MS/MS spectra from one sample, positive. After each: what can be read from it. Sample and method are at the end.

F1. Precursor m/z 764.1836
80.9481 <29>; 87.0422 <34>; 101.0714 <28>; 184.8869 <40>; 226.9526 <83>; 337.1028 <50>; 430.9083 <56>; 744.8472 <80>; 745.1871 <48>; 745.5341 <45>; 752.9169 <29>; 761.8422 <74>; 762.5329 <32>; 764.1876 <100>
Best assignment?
Small ions: 101.0714 C4H9N2O+. Formula: undetermined. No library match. RT = 8.8 min

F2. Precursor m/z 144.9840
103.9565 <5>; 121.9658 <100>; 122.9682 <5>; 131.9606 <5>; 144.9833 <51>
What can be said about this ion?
Reads as chromium adduct ion (CrC2H7NO3+). RT = 8.0 min

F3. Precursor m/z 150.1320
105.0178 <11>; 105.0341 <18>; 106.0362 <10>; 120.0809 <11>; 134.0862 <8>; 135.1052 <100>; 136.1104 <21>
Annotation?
Formula: undetermined. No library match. RT = 5.0 min

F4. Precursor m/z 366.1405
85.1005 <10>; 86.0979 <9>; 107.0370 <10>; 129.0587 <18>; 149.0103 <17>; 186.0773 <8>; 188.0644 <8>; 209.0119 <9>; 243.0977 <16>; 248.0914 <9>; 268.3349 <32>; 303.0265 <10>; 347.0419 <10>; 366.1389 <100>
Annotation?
Losses from the precursor: C6H12O6 to 186.0773. Small ions: 85.1005 C6H13+. Formula: undetermined. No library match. RT = 1.4 min

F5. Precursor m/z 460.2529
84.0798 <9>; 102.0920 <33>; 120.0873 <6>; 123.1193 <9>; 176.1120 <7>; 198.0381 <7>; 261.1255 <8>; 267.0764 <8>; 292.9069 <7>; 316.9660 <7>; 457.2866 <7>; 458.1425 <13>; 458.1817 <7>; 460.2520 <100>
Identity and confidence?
Small ions: 102.0920 C5H12NO+, 84.0798 C5H10N+. Commonly read as 84.0798 (lysine or pipecolate immonium), though other structures fit. Formula: undetermined. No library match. RT = 2.8 min

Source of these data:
Species: Homo sapiens
Instrument: maXis
This injection: material: feces
Study: Danone fermentation study
Accession: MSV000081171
